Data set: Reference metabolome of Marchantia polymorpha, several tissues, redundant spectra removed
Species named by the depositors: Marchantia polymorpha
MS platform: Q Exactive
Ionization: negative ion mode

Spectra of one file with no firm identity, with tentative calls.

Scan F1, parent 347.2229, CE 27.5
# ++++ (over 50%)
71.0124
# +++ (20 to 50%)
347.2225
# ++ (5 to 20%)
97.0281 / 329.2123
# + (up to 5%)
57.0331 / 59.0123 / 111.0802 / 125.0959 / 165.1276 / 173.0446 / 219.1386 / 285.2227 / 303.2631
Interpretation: Ion C21H31O4-, likely [M-H]- of C21H32O4; structure open.

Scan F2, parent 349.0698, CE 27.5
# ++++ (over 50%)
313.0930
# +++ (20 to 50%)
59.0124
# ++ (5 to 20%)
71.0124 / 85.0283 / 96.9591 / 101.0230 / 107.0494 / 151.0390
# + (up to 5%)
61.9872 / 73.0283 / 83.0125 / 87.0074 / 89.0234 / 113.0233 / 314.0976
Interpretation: Best ion formula, uncertain: C14H18ClO8-.
Peak assignments: m/z 313.0930 C14H17O8- (loss of HCl)
Candidates, with the chance of each: O=C1C=CC(O)(CCOC2OC(CO)C(O)C(O)C2O)C=C1Cl as [M-H]-: 9%; Phyllanthurinolactone, O=C1C=C2C=CC(OC3OC(CO)C(O)C(O)C3O)CC2O1 as [M+Cl]-: 4%; something else: 87%

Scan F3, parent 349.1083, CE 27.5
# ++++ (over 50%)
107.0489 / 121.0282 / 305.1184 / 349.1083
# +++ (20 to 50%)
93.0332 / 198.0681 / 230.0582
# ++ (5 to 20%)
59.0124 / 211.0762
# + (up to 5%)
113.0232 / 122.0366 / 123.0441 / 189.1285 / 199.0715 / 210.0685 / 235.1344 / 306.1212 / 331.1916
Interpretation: Best ion formula, uncertain: C21H17O5-.

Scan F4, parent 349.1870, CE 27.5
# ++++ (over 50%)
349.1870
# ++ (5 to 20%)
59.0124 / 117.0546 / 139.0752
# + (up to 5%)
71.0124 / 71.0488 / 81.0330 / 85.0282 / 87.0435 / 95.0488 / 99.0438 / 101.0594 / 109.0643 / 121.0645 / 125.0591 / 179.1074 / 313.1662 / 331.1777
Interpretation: Best ion formula, uncertain: C16H29O8-.

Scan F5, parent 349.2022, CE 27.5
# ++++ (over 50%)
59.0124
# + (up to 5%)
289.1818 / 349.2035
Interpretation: The ion is C20H29O5-.

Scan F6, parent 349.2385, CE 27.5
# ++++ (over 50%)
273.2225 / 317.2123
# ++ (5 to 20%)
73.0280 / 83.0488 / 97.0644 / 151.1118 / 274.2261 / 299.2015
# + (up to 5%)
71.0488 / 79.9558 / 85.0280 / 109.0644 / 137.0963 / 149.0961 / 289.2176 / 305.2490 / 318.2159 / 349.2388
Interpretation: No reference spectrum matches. Ranked ion formulas (unconfirmed): C21H33O4-, score 0.88. If C21H33O4-: assigned ions: 317.2123 C20H29O3-, 299.2015 C20H27O2-, 289.2176 C19H29O2-, 273.2225 C19H29O-. Neutral losses: CH4O to 317.2123.

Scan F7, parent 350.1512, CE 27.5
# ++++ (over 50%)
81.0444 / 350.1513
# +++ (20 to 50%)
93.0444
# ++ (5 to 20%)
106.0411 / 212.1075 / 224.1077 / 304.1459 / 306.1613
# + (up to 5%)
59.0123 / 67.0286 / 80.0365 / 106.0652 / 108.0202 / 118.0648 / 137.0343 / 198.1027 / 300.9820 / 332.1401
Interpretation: The ion is C20H20N3O3-.

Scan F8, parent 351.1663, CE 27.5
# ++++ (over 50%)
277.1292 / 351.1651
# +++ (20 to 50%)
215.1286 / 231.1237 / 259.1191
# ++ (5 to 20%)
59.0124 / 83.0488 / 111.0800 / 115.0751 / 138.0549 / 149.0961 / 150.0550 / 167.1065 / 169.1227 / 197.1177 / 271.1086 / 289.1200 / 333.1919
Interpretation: Best ion formula, uncertain: C15H27O9-.
Peak assignments: m/z 215.1286 C11H19O4-; m/z 231.1237 C11H19O5-; m/z 259.1191 C12H19O6- (loss of C3H8O3); m/z 277.1292 C12H21O7- (loss of C3H6O2); m/z 351.1651 C15H27O9- (precursor)

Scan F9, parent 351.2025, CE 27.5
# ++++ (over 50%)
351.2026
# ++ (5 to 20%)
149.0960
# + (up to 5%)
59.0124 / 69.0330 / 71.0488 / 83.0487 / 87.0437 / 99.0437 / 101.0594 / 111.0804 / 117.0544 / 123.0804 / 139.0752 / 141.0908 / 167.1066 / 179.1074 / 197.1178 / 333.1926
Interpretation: The ion is C16H31O8-.

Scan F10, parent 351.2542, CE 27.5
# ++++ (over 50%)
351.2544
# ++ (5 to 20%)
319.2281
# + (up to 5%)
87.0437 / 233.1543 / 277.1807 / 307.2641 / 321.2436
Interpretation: Ion C21H35O4-, likely [M-H]- of C21H36O4; structure open.
Peak assignments: m/z 277.1807 C17H25O3- (loss of C4H10O); m/z 307.2641 C20H35O2- (loss of CO2); m/z 319.2281 C20H31O3- (loss of CH4O); m/z 321.2436 C20H33O3- (loss of CH2O); m/z 351.2544 C21H35O4- (precursor)

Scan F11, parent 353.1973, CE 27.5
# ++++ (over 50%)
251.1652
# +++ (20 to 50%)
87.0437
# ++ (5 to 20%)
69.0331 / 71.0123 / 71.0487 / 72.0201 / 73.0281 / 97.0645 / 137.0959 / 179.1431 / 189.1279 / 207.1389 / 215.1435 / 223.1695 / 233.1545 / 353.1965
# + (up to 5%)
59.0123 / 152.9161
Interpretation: Best ion formula, uncertain: C19H29O6-.
Peak assignments: m/z 207.1389 C13H19O2-; m/z 233.1545 C15H21O2-; m/z 251.1652 C15H23O3-; m/z 353.1965 C19H29O6- (precursor)

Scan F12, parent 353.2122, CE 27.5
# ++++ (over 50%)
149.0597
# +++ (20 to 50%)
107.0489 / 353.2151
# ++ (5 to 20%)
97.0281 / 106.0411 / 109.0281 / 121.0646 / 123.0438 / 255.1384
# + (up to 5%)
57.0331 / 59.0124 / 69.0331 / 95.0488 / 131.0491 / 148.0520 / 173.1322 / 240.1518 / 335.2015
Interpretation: Best ion formula, uncertain: C23H29O3-.

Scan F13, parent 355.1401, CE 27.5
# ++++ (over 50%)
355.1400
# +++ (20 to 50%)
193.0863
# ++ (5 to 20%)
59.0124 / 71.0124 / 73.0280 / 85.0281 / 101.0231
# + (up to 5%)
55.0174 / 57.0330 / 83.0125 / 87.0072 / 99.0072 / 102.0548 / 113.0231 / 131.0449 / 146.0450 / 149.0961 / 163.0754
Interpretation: Ion C17H23O8-, likely [M-H]- of C17H24O8; structure open.

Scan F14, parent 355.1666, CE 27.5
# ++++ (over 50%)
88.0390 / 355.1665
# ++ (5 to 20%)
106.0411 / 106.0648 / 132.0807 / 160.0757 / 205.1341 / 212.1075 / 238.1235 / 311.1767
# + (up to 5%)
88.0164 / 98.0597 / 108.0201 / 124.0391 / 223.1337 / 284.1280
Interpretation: Best ion formula, uncertain: C20H23N2O4-.

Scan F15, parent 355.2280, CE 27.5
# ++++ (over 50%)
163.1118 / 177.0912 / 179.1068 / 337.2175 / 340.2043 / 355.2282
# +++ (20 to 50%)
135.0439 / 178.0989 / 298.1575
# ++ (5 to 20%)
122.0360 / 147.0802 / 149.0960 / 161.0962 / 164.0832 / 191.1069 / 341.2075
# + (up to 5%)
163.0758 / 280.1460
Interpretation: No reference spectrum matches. No confident formula. Neutral losses: H2O to 337.2175. Fragments with one fitting formula: 122.0360 C5H4N3O-.

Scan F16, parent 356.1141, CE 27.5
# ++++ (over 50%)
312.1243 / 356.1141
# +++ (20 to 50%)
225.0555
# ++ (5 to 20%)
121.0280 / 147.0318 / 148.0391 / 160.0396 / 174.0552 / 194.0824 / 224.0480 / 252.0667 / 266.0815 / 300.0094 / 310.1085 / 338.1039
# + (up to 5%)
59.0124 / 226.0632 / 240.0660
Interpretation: Best ion formula, uncertain: C19H18NO6-.
Peak assignments: m/z 194.0824 C10H12NO3-; m/z 224.0480 C14H8O3-•; m/z 225.0555 C14H9O3-; m/z 252.0667 C15H10NO3-; m/z 310.1085 C18H16NO4- (loss of CH2O2); m/z 312.1243 C18H18NO4- (loss of CO2); m/z 338.1039 C19H16NO5- (loss of H2O); m/z 356.1141 C19H18NO6- (precursor)

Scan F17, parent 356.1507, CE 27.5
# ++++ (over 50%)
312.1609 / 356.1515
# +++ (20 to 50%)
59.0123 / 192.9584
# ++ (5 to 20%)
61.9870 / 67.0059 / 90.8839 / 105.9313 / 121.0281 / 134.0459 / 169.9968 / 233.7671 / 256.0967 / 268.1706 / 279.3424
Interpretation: Best ion formula, uncertain: C20H22NO5-.

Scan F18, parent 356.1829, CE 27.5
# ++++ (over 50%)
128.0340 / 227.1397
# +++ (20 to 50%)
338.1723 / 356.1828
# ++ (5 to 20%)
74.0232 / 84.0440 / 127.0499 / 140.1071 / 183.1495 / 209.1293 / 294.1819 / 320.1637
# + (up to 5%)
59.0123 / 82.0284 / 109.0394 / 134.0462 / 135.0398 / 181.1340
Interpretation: Best ion formula, uncertain: C16H26N3O6-.

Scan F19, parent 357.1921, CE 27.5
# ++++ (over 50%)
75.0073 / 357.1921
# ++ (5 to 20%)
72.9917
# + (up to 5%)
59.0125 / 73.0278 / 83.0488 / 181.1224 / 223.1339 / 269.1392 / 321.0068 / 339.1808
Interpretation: Ion C18H29O7-, likely [M-H]- of C18H30O7; structure open.

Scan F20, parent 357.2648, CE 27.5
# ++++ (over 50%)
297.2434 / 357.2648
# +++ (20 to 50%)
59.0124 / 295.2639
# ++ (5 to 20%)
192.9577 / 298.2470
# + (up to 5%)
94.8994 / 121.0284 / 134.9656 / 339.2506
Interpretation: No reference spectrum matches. Ranked ion formulas (unconfirmed): C20H37O5-, score 0.84. Top candidate: [M-H]- of C20H38O5. Neutral losses: C2H4O2 to 297.2434.

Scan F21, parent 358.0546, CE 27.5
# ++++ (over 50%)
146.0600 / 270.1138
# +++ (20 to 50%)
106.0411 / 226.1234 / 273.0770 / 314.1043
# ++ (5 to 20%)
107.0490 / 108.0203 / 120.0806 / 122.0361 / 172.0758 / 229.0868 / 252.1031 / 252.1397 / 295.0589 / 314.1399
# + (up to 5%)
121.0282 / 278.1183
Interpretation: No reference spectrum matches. No confident formula. Fragments with one fitting formula: 122.0361 C5H4N3O-, 108.0203 C4H2N3O-, 106.0411 C5H4N3-.

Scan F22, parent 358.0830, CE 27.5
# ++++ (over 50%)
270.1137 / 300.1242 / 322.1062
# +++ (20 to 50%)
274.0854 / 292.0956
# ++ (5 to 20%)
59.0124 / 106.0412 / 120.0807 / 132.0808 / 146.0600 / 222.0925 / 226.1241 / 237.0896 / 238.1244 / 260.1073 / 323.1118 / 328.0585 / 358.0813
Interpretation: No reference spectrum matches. No confident formula. Neutral losses: HCl to 322.1062. Fragments with one fitting formula: 106.0412 C5H4N3-.

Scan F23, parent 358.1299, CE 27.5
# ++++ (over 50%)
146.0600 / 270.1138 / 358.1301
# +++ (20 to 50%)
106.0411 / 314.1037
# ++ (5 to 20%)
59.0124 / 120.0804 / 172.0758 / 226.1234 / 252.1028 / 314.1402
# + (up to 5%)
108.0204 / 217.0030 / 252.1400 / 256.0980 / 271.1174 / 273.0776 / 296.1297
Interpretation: Best ion formula, uncertain: C19H20NO6-.
Peak assignments: m/z 226.1234 C15H16NO-; m/z 252.1028 C16H14NO2-; m/z 252.1400 C17H18NO-; m/z 270.1138 C16H16NO3- (loss of C3H4O3); m/z 273.0776 C15H13O5- (loss of C4H7NO); m/z 296.1297 C18H18NO3- (loss of CH2O3); m/z 314.1037 C17H16NO5- (loss of C2H4O); m/z 314.1402 C18H20NO4- (loss of CO2); m/z 358.1301 C19H20NO6- (precursor)

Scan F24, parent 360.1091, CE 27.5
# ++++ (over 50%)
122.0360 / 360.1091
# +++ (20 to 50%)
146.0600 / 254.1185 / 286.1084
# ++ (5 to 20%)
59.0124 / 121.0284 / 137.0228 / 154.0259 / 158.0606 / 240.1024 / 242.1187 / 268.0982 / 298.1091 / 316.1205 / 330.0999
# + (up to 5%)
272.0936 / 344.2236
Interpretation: Best ion formula, uncertain: C18H18NO7-.

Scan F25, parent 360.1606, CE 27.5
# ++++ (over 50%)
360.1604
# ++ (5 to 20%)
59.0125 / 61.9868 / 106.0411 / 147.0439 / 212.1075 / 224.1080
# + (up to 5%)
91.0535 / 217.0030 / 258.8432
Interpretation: Best ion formula, uncertain: C23H22NO3-.
